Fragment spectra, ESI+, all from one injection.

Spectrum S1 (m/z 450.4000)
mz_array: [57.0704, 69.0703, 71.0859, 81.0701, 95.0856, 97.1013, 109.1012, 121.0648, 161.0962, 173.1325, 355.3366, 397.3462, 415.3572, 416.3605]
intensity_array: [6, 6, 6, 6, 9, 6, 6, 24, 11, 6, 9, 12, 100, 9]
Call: Small ions: 173.1325 C13H17+, 109.1012 C8H13+, 97.1013 C7H13+, 95.0856 C7H11+, 81.0701 C6H9+, 71.0859 C5H11+, 69.0703 C5H9+, 57.0704 C4H9+. No confident formula. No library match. tR 6.0 min.

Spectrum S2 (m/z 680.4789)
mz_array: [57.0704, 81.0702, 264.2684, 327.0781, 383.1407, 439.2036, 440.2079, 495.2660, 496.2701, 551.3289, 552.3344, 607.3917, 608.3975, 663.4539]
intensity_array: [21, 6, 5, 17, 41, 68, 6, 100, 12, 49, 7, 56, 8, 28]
label: ["C4H9+", "C6H9+", "C18H34N+", "C18H16O4P+", "C22H24O4P+", "C26H32O4P+", null, "C30H40O4P+ (C12H27N lost)", null, "C34H48O4P+ (C8H19N lost)", null, "C38H56O4P+ (C4H11N lost)", null, "C42H64O4P+ (NH3 lost)"]
Call: [M+NH4]+ of C42H63O4P, probably Tris(2,4-di-tert-butylphenyl)phosphate, CC(C)(C)c1ccc(OP(=O)(Oc2ccc(C(C)(C)C)cc2C(C)(C)C)Oc2ccc(C(C)(C)C)cc2C(C)(C)C)c(C(C)(C)C)c1. Likely class: Organic phosphoric acids and derivatives. tR 5.9 min.
Ranked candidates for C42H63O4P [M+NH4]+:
Tris(2,4-di-tert-butylphenyl)phosphate, CC(C)(C)c1ccc(OP(=O)(Oc2ccc(C(C)(C)C)cc2C(C)(C)C)Oc2ccc(C(C)(C)C)cc2C(C)(C)C)c(C(C)(C)C)c1, p=0.84
other, p=0.16

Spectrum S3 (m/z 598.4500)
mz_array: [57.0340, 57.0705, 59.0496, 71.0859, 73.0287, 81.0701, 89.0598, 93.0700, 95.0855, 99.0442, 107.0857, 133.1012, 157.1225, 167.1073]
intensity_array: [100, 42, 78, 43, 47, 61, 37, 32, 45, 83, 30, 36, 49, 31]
label: ["C3H5O+", "C4H9+", "C3H7O+", "C5H11+", "C3H5O2+", "C6H9+", "C4H9O2+", "C7H9+", "C7H11+", "C5H7O2+", "C8H11+", null, "C9H17O2+", "C10H15O2+"]
Call: Best ion formula, uncertain: C30H64NO10+. tR 6.1 min.

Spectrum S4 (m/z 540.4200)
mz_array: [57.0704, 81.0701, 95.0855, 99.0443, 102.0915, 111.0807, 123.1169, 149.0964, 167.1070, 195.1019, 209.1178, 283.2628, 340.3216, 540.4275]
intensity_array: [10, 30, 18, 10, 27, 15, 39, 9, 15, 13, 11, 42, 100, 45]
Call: Small ions: 123.1169 C9H15+, 95.0855 C7H11+, 81.0701 C6H9+, 57.0704 C4H9+. No confident formula. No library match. tR 6.0 min.

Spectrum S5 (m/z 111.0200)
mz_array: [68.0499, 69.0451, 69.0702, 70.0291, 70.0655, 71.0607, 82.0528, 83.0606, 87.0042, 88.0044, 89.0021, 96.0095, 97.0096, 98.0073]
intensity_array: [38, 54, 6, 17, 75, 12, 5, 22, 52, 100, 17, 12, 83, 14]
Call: No confident formula. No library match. tR 5.9 min.

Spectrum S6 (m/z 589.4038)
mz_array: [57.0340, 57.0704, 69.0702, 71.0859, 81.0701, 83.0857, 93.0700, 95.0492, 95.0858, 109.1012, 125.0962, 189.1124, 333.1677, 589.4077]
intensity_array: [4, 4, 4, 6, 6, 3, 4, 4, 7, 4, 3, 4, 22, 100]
label: ["C3H5O+", "C4H9+", "C5H9+", "C5H11+", "C6H9+", "C6H11+", "C7H9+", "C6H7O+", "C7H11+", "C8H13+", null, "C9H17O4+", "C17H26NaO5+", "C33H58NaO7+ precursor"]
Call: Best ion formula, uncertain: C33H58NaO7+. This scan alone may not settle the call. tR 6.1 min.

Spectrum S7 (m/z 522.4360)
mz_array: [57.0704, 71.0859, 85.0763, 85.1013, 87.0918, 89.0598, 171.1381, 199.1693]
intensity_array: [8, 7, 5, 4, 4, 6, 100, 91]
label: ["C4H9+", "C5H11+", null, "C6H13+", null, null, "C10H19O2+", "C12H23O2+"]
Call: Best ion formula, uncertain: C28H60NO7+. tR 5.9 min.
Ranked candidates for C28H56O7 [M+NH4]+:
CCCCCCCCCC(=O)OCCOCCOCCOCCOCCOCCCCCCCC, p=0.37
CCCCCCCCCCOCCOCCOCCOCCOCCOC(=O)CCCCCCC, p=0.10
other, p=0.53

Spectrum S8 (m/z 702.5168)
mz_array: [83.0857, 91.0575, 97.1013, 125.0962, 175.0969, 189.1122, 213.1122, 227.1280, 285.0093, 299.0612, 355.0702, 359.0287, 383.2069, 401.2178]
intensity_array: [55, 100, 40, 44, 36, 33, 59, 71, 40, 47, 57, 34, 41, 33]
label: ["C6H11+", null, "C7H13+", null, "C8H15O4+", "C9H17O4+", "C11H17O4+", "C12H19O4+", null, null, null, null, "C20H31O7+", "C20H33O8+"]
Call: Best ion formula, uncertain: C38H72NO10+. This scan alone may not settle the call. tR 6.0 min.

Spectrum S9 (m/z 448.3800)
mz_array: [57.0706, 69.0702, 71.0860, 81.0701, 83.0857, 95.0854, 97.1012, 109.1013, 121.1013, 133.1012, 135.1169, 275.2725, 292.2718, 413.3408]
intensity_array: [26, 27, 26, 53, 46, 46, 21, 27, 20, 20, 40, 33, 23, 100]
label: ["C4H9+", "C5H9+", "C5H11+", "C6H9+", "C6H11+", "C7H11+", "C7H13+", "C8H13+", null, null, "C10H15+", "C20H35+ (C8H15NO3 lost)", null, "C28H45O2+ (H2O + NH3 lost)"]
Call: Best ion formula, uncertain: C28H50NO3+. tR 5.9 min.

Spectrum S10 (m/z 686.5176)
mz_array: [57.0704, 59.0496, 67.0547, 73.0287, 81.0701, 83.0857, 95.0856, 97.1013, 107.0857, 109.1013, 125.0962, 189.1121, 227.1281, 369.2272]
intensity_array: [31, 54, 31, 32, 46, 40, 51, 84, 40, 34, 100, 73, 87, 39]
label: ["C4H9+", "C3H7O+", "C5H7+", "C3H5O2+", "C6H9+", "C6H11+", "C7H11+", "C7H13+", "C8H11+", "C8H13+", null, "C9H17O4+", "C12H19O4+", "C20H33O6+"]
Call: Best ion formula, uncertain: C38H72NO9+. tR 6.0 min.

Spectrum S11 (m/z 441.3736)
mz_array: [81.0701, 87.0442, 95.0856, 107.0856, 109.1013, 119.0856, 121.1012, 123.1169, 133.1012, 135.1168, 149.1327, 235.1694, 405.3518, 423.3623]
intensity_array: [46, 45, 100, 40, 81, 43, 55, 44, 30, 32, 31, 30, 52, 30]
label: ["C6H9+", "C4H7O2+", "C7H11+", "C8H11+", "C8H13+", "C9H11+", null, "C9H15+", null, "C10H15+", "C11H17+", "C15H23O2+", "C30H45+ (2 H2O lost)", "C30H47O+ (H2O lost)"]
Call: Ion C30H49O2+, likely [M+H]+ of C30H48O2; structure open. Likely class: Prenol lipids. This scan alone may not settle the call. tR 5.9 min.

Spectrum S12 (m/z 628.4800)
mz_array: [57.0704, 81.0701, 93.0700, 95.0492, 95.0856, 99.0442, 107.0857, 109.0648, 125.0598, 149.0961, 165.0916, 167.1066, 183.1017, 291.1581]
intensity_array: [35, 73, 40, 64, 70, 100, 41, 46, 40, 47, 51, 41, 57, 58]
label: ["C4H9+", "C6H9+", "C7H9+", "C6H7O+", "C7H11+", "C5H7O2+", "C8H11+", "C7H9O+", "C7H9O2+", "C10H13O+", "C10H13O2+", "C10H15O2+", "C10H15O3+", "C17H23O4+"]
Call: Best ion formula, uncertain: C35H66NO8+. tR 6.0 min.

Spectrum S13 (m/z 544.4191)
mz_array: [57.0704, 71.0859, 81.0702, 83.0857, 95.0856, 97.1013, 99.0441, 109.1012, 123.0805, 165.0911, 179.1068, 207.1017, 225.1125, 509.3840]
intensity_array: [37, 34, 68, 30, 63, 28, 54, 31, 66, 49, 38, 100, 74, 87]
label: ["C4H9+", "C5H11+", "C6H9+", "C6H11+", "C7H11+", "C7H13+", "C5H7O2+", "C8H13+", null, "C10H13O2+", "C11H15O2+", "C12H15O3+", "C12H17O4+", "C30H53O6+ (H2O + NH3 lost)"]
Call: Ion C30H58NO7+, likely [M+NH4]+ of C30H54O7; structure open. tR 6.0 min.

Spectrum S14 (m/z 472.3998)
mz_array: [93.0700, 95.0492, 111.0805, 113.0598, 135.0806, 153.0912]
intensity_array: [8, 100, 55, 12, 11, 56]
label: ["C7H9+", "C6H7O+", "C7H11O+", "C6H9O2+", "C9H11O+", "C9H13O2+"]
Call: Best ion formula, uncertain: C27H54NO5+. This scan alone may not settle the call. tR 6.1 min.

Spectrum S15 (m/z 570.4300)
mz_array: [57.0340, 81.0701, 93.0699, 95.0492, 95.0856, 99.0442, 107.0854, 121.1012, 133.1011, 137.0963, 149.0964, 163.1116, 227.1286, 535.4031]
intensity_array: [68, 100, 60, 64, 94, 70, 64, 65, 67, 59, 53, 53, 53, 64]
label: ["C3H5O+", "C6H9+", "C7H9+", "C6H7O+", "C7H11+", "C5H7O2+", "C8H11+", null, null, "C9H13O+", "C10H13O+", "C11H15O+", null, null]
Call: Best ion formula, uncertain: C39H56NO2+. This scan alone may not settle the call. tR 6.0 min.

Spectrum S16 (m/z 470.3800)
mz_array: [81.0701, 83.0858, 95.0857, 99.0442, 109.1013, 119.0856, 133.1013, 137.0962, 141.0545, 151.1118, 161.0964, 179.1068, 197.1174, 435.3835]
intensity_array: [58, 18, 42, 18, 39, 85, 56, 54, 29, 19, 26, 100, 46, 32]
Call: Small ions: 119.0856 C9H11+, 109.1013 C8H13+, 95.0857 C7H11+, 83.0858 C6H11+, 81.0701 C6H9+. No confident formula. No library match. tR 5.9 min.

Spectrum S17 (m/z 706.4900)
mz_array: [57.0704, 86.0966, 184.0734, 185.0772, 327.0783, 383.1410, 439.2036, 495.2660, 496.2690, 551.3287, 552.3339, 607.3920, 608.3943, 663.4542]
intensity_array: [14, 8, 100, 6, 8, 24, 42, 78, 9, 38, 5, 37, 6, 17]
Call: Small ions: 86.0966 C5H12N+, 57.0704 C4H9+. No confident formula. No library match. tR 5.9 min.

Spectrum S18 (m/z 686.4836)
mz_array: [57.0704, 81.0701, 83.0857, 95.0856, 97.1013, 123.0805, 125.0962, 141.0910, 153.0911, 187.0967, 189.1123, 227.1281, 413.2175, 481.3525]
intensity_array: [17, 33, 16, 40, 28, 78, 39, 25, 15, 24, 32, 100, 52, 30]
label: ["C4H9+", "C6H9+", "C6H11+", "C7H11+", "C7H13+", null, null, "C8H13O2+", "C9H13O2+", "C9H15O4+", "C9H17O4+", "C12H19O4+", "C21H33O8+", "C28H49O6+"]
Call: Best ion formula, uncertain: C37H68NO10+. tR 5.9 min.

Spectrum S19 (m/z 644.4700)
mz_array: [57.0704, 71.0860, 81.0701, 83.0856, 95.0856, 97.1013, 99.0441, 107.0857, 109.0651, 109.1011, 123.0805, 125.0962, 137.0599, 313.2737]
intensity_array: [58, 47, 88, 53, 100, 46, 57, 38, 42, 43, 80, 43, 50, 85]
label: ["C4H9+", "C5H11+", "C6H9+", "C6H11+", "C7H11+", "C7H13+", "C5H7O2+", "C8H11+", "C7H9O+", "C8H13+", null, null, "C8H9O2+", "C19H37O3+"]
Call: Ion C35H66NO9+, likely [M+NH4]+ of C35H62O9; structure open. tR 5.9 min.

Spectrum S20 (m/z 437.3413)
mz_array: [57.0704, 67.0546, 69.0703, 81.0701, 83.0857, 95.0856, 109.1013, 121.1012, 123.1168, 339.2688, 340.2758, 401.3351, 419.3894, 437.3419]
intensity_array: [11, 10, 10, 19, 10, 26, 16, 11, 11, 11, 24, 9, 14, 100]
label: ["C4H9+", "C5H7+", "C5H9+", "C6H9+", "C6H11+", "C7H11+", "C8H13+", null, "C9H15+", "C24H35O+ (C6H10O lost)", "C24H36O+•", null, null, "C30H45O2+ precursor"]
Call: Best ion formula, uncertain: C30H45O2+. tR 5.9 min.

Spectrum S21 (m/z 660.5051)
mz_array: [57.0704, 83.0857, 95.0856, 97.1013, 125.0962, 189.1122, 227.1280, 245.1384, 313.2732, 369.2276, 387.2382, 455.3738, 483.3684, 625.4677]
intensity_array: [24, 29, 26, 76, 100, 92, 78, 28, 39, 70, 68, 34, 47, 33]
label: ["C4H9+", "C6H11+", "C7H11+", "C7H13+", null, "C9H17O4+", "C12H19O4+", "C12H21O5+", "C19H37O3+", null, "C20H35O7+", "C27H51O5+", "C28H51O6+ (C8H19NO3 lost)", "C36H65O8+ (H2O + NH3 lost)"]
Call: Best ion formula, uncertain: C36H70NO9+. tR 6.0 min.

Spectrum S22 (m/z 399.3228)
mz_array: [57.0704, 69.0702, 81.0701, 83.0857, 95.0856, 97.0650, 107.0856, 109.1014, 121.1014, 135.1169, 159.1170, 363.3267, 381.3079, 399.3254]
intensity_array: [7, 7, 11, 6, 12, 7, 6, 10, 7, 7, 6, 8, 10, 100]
label: ["C4H9+", "C5H9+", "C6H9+", "C6H11+", "C7H11+", "C6H9O+", "C8H11+", "C8H13+", null, "C10H15+", "C12H15+", null, null, "C27H43O2+ precursor"]
Call: Best ion formula, uncertain: C27H43O2+. This scan alone may not settle the call. tR 5.9 min.

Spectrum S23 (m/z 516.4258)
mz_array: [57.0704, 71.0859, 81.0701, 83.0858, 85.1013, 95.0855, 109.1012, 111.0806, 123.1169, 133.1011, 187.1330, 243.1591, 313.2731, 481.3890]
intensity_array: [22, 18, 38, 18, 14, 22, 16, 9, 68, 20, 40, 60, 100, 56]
label: ["C4H9+", "C5H11+", "C6H9+", "C6H11+", "C6H13+", "C7H11+", "C8H13+", "C7H11O+", "C9H15+", null, "C10H19O3+", "C13H23O4+", "C19H37O3+", "C29H53O5+ (H2O + NH3 lost)"]
Call: Best ion formula, uncertain: C29H58NO6+. tR 6.0 min.

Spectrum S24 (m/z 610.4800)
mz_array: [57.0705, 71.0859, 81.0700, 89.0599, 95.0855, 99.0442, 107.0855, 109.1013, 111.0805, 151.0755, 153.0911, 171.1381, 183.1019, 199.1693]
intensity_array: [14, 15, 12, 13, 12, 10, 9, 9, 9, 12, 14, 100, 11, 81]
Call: Small ions: 109.1013 C8H13+, 107.0855 C8H11+, 95.0855 C7H11+, 89.0599 C4H9O2+, 81.0700 C6H9+, 71.0859 C5H11+, 57.0705 C4H9+. Ranked ion formulas (unconfirmed): C32H69NO7P+ (score 0.20, explains 100%). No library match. tR 5.9 min.

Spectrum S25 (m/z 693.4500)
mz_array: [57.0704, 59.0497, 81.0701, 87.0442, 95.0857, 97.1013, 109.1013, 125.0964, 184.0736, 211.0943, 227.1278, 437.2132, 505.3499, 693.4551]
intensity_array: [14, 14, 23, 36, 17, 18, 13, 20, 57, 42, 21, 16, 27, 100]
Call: Small ions: 109.1013 C8H13+, 97.1013 C7H13+, 95.0857 C7H11+, 87.0442 C4H7O2+, 81.0701 C6H9+, 59.0497 C3H7O+, 57.0704 C4H9+. No confident formula. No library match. tR 5.9 min.

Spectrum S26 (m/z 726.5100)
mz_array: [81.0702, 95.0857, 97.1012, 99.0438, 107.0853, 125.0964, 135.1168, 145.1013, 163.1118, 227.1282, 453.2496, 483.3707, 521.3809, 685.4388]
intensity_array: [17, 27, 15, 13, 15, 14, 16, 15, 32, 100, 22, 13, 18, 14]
label: ["C6H9+", "C7H11+", "C7H13+", "C5H7O2+", "C8H11+", null, "C10H15+", "C11H13+", "C11H15O+", "C12H19O4+", "C24H37O8+", "C28H51O6+", "C31H53O6+", null]
Call: Ion C40H72NO10+, likely [M+NH4]+ of C40H68O10; structure open. tR 6.0 min.

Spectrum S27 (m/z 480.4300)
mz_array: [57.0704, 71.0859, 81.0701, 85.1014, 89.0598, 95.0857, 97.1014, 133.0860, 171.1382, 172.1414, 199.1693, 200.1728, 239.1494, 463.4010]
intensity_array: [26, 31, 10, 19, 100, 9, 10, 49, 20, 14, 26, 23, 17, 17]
label: ["C4H9+", "C5H11+", "C6H9+", "C6H13+", null, "C7H11+", "C7H13+", null, "C10H19O2+", null, "C12H23O2+", null, "C10H23O6+", "C26H55O6+ (NH3 lost)"]
Call: Tentatively 2-[2-[2-[2-(2-hexadecoxyethoxy)ethoxy]ethoxy]ethoxy]ethanol, CCCCCCCCCCCCCCCCOCCOCCOCCOCCOCCO or a related isomer (C26H54O6, [M+NH4]+). tR 6.0 min.
Ranked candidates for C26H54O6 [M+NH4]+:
2-[2-[2-[2-(2-hexadecoxyethoxy)ethoxy]ethoxy]ethoxy]ethanol, CCCCCCCCCCCCCCCCOCCOCCOCCOCCOCCO, p=0.35
other, p=0.65

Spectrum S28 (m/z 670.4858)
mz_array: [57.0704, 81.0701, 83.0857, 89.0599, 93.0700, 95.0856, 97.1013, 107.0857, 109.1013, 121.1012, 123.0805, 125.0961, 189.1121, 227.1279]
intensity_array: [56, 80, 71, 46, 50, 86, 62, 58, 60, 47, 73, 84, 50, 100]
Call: Small ions: 109.1013 C8H13+, 107.0857 C8H11+, 97.1013 C7H13+, 95.0856 C7H11+, 93.0700 C7H9+, 89.0599 C4H9O2+, 83.0857 C6H11+, 81.0701 C6H9+, 57.0704 C4H9+. Possible markers: 89.0599 (polyethylene glycol unit). Ranked ion formulas (unconfirmed): C37H68NO9+ (score 0.19, explains 100%). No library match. tR 5.9 min.

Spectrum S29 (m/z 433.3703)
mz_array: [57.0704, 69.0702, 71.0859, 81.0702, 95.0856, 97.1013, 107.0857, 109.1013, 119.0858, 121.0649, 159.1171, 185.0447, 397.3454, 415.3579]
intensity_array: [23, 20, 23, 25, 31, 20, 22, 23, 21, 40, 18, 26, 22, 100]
label: ["C4H9+", "C5H9+", "C5H11+", "C6H9+", "C7H11+", "C7H13+", "C8H11+", "C8H13+", "C9H11+", "C8H9O+", "C12H15+", null, "C28H45O+ (2 H2O lost)", "C28H47O2+ (H2O lost)"]
Call: Best ion formula, uncertain: C28H49O3+. Another ion of the same compound would help confirm this. tR 6.0 min.

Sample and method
Organism or sample type: Homo sapiens
MS platform: Q Exactive
This injection: method: C18 positive ESI, Q Exactive; extract: ethanol-water (9:1); clinical group: healthy; material: nasal cavity
Dataset: Amerindians UrbanizationGradient
Tags: feces, urine, skin, urban
Repository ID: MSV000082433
